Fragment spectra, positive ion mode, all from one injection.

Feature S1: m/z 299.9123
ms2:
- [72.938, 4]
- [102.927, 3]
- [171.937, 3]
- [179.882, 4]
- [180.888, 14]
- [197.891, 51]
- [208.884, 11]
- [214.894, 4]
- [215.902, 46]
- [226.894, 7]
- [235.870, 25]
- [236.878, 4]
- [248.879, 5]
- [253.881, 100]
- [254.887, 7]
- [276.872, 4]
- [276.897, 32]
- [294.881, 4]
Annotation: Likely inorganic or metal-containing ion. Confidence 0.80. RT = 8.5 min

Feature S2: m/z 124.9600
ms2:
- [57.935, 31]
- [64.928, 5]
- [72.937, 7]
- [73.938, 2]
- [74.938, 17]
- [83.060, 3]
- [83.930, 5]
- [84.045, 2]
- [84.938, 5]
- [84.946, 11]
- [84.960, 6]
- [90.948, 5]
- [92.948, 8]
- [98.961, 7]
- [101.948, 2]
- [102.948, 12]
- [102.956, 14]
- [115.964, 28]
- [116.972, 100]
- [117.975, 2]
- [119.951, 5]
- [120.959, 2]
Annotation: Likely inorganic or metal-containing ion. Confidence 0.80. RT = 8.5 min

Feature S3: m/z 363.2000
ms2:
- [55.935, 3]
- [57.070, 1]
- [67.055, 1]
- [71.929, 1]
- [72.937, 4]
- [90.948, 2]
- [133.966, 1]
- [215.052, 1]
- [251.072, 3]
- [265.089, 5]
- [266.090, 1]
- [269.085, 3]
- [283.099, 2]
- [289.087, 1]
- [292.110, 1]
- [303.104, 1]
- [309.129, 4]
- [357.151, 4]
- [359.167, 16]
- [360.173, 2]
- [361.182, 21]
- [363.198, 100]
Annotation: No confident match or formula. RT = 8.5 min

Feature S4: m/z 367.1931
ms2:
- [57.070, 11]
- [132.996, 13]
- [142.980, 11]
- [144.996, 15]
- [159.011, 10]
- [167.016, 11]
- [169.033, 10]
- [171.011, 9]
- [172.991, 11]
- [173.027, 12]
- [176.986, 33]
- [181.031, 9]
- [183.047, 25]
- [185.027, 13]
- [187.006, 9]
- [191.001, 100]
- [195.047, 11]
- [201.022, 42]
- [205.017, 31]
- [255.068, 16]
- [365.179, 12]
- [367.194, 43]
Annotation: Not annotated. RT = 8.5 min

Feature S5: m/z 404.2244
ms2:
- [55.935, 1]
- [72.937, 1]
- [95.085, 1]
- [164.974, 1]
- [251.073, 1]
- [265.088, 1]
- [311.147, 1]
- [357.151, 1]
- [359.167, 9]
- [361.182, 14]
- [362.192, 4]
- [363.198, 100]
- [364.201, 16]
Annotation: Candidate ion formulas, none certain: C23H34NO3S+ 0.41. RT = 8.5 min

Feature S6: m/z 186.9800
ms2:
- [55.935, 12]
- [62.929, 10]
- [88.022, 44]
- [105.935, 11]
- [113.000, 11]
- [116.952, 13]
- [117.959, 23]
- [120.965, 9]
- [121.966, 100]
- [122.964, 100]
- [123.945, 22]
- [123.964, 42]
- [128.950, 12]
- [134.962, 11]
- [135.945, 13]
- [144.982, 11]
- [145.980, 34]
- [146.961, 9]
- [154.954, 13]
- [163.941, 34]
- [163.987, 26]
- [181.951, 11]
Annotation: Likely inorganic or metal-containing ion. Confidence 0.80. RT = 8.6 min

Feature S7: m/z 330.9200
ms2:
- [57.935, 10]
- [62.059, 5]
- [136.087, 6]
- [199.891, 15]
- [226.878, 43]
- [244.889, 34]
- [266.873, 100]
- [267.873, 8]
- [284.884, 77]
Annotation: Likely inorganic or metal-containing ion. Confidence 0.80. RT = 8.7 min

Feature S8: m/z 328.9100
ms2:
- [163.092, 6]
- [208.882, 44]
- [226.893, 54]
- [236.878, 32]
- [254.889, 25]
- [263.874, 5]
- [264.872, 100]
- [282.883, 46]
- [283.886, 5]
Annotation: Likely inorganic or metal-containing ion. Confidence 0.80. RT = 8.7 min

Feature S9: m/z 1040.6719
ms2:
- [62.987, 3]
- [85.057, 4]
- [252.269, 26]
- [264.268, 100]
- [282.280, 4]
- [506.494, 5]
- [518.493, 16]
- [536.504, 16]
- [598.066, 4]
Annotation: Peaks explained: 518.493 C34H64NO2+, 506.494 C33H64NO2+, 264.268 C18H34N+, 252.269 C17H34N+. Likely formula C52H97NO19 ([M+H]+, ion C52H98NO19+). Confidence 0.85. RT = 9.0 min.
Ranked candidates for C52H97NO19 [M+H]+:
- iGb3Cer t18:0/16:1, CCCCCCC=CCCCCCCCC(=O)NC(COC1OC(CO)C(OC2OC(CO)C(O)C(OC3OC(CO)C(O)C(O)C3O)C2O)C(O)C1O)C(O)C(O)CCCCCCCCCCCCCC, p=5%
- Gb3Cer t18:0/16:1, CCCCCCC=CCCCCCCCC(=O)NC(COC1OC(CO)C(OC2OC(CO)C(OC3OC(CO)C(O)C(O)C3O)C(O)C2O)C(O)C1O)C(O)C(O)CCCCCCCCCCCCCC, p=3%
- CCCCCCCCCCCCCC=CC(O)C(COC1OC(CO)C(OC2OC(CO)C(O)C(OC3OC(CO)C(O)C(O)C3O)C2O)C(O)C1O)NC(=O)C(O)CCCCCCCCCCCCCC (in silico), p=3%
- something else, p=89%

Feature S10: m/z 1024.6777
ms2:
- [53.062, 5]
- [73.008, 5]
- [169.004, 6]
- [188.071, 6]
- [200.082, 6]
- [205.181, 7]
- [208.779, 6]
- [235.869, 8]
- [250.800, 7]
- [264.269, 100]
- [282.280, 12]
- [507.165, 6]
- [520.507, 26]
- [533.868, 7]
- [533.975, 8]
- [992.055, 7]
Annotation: Fragments: 507.165 C28H27O9+, 282.280 C18H36NO+, 264.269 C18H34N+, 188.071 C11H10NO2+. [M+H]+ of C52H97NO18; a weak lead is iGb3Cer d18:1/16:0, CCCCCCCCCCCCCC=CC(O)C(COC1OC(CO)C(OC2OC(CO)C(O)C(OC3OC(CO)C(O)C(O)C3O)C2O)C(O)C1O)NC(=O)CCCCCCCCCCCCCCC or something close to it. Likely class: Sphingolipids. Confidence 0.52. RT = 9.1 min.
Ranked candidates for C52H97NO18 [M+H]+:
- CCCCCCCCCCCCCC=CC(O)C(COC1OC(CO)C(OC2OC(CO)C(OC3OC(CO)C(O)C(O)C3O)C(O)C2O)C(O)C1O)NC(=O)CCCCCCCCCCCCCCC, p=30%
- iGb3Cer d18:1/16:0, CCCCCCCCCCCCCC=CC(O)C(COC1OC(CO)C(OC2OC(CO)C(O)C(OC3OC(CO)C(O)C(O)C3O)C2O)C(O)C1O)NC(=O)CCCCCCCCCCCCCCC, p=13%
- CCCCCCCCCCCCCC=CC(O)C(COC1OC(COC2OC(COC3OC(CO)C(O)C(O)C3O)C(O)C(O)C2O)C(O)C(O)C1O)NC(=O)CCCCCCCCCCCCCCC, p=4%
- something else, p=53%

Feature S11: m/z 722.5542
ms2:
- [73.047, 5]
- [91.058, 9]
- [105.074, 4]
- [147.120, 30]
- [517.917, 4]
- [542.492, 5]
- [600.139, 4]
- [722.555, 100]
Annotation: Composition C40H77NNaO8+; not identified further. Another ion of the same compound would help confirm this. RT = 9.6 min

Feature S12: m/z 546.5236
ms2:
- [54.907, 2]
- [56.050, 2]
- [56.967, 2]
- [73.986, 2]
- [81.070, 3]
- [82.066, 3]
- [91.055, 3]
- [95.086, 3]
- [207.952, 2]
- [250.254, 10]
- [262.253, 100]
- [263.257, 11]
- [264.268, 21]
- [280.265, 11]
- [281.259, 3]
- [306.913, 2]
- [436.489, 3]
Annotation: Assigned ions: 264.268 C18H34N+, 262.253 C18H32N+, 250.254 C17H32N+. A weak lead: Cer 36:2;O2, C36H69NO3, [M+H-H2O]+. Confidence 0.61. RT = 10.5 min

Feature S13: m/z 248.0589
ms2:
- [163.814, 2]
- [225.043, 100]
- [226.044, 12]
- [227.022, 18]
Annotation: Likely siloxane background ion. Confidence 0.95. RT = 11.0 min

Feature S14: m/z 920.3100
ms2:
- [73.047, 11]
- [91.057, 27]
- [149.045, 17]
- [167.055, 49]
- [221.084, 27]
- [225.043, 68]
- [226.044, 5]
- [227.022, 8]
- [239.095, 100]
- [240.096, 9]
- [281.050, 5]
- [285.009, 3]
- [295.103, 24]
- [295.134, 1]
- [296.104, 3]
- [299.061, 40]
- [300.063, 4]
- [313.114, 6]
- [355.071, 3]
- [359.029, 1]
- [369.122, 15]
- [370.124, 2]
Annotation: Likely siloxane background ion. Confidence 0.95. RT = 11.1 min

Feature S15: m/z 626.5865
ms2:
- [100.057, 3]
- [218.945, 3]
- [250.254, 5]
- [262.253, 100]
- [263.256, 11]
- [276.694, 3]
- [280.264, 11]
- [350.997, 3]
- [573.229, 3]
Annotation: Candidate ion formulas, none certain: C42H76NO2+ 0.83. If C42H76NO2+: main product ions: 280.264 C18H34NO+, 262.253 C18H32N+, 250.254 C17H32N+. RT = 11.3 min

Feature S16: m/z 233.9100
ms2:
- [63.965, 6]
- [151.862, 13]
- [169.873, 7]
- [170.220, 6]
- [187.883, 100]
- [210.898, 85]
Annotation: Likely inorganic or metal-containing ion. Confidence 0.80. RT = 11.6 min

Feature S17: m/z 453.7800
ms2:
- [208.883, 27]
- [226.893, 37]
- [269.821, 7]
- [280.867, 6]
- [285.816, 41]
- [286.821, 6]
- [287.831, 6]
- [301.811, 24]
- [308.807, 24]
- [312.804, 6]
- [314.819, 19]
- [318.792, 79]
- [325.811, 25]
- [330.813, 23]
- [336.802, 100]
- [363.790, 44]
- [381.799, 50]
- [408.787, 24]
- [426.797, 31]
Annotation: Likely inorganic or metal-containing ion. Confidence 0.80. RT = 11.7 min

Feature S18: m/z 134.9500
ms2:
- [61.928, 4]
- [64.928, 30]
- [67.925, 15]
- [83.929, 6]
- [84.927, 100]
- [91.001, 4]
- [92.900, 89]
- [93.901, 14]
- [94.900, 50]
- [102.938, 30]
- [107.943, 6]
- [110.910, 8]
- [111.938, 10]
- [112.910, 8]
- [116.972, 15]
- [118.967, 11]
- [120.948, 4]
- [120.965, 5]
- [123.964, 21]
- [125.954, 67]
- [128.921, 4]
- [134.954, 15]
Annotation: Likely inorganic or metal-containing ion. Confidence 0.80. RT = 11.9 min

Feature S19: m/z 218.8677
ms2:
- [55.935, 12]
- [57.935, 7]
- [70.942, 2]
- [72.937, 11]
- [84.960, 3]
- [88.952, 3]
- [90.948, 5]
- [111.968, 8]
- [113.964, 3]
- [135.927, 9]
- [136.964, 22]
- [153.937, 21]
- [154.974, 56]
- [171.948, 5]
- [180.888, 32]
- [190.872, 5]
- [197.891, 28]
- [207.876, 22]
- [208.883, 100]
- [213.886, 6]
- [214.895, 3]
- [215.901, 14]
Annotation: Likely inorganic or metal-containing ion. Confidence 0.80. RT = 11.9 min

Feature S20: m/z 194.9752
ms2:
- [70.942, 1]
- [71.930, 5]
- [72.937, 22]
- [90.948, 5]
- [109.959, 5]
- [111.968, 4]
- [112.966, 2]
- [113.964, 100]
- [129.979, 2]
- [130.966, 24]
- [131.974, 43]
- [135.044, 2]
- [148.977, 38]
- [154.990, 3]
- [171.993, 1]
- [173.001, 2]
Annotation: Likely inorganic or metal-containing ion. Confidence 0.80. RT = 11.9 min

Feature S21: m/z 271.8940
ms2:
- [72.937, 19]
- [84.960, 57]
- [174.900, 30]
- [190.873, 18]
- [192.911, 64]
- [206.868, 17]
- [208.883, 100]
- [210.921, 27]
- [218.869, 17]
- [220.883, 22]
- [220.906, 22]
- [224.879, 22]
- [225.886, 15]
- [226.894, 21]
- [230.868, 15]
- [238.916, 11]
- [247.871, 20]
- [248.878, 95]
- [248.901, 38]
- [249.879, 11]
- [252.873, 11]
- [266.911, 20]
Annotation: Likely inorganic or metal-containing ion. Confidence 0.80. RT = 11.9 min

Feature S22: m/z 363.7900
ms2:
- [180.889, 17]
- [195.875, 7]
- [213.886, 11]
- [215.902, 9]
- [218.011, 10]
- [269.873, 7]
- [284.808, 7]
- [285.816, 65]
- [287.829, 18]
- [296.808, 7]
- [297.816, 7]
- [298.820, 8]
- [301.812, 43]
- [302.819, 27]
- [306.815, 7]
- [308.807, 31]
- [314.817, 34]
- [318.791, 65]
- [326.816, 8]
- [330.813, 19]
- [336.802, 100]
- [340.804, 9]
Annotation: Likely inorganic or metal-containing ion. Confidence 0.80. RT = 11.9 min

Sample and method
Organism or sample type: Mus musculus
MS platform: Q Exactive
Study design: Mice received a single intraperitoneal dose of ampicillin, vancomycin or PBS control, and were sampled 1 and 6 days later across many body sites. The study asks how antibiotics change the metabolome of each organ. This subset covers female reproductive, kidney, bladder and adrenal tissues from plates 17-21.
Sample metadata: material: uterus; method: C18 reverse phase, positive ESI, Q Exactive; extract: methanol-water (1:1); sex: female
Dataset: ABX 3D Mouse Plates 17-21
Tags: Antibiotics, mouse models
